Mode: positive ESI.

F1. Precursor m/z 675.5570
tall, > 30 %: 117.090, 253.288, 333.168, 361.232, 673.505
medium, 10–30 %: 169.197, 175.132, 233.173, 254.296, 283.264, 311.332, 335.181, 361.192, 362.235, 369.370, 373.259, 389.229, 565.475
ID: Main product ions: 333.168 C19H25O5+, 117.090 C6H13O2+. Ion formula probably C42H75O6+. Elutes at 9.6 min.

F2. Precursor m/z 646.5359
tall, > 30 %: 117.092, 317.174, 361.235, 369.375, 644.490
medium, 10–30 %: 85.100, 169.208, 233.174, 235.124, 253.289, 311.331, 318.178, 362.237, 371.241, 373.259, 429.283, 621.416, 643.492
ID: By mass alone: 117.092 C6H13O2+. Elutes at 9.7 min.

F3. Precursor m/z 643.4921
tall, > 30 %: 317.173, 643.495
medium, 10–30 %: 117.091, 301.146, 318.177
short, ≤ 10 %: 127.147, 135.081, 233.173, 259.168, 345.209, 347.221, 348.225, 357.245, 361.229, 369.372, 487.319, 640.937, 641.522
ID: Ion formula probably C38H68NaO6+. Elutes at 9.7 min.

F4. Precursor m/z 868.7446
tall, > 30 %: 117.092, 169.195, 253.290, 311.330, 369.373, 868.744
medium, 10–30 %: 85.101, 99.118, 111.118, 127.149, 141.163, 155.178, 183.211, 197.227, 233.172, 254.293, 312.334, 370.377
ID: By mass alone: 169.195 C12H25+, 127.149 C9H19+, 117.092 C6H13O2+, 111.118 C8H15+, 99.118 C7H15+, 85.101 C6H13+. Elutes at 9.7 min.

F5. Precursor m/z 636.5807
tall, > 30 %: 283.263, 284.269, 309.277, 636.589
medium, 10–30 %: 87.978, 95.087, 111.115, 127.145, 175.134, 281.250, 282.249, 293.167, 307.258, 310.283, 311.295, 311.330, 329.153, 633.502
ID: Ion formula probably C36H78NO7+. A better scan would help confirm this. Elutes at 9.8 min.

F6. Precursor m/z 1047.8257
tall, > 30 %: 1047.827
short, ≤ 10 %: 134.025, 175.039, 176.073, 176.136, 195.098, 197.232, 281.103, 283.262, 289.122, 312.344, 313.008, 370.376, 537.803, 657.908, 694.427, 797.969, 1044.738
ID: Ion formula probably C57H116NaO14+. This ion alone may not settle the call. Elutes at 9.9 min.

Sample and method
Organism: Homo sapiens
Instrument: maXis
Time: clinic visit
Method: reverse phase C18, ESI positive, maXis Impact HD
Clinical group: transplant recipients, chronic illness
Side: Left
Treatment: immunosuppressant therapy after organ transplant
Material: hand skin swab
Extract: methanol 100%
Title: ImmunosuppressantStudy Skin mzXML PUBLIC
Repository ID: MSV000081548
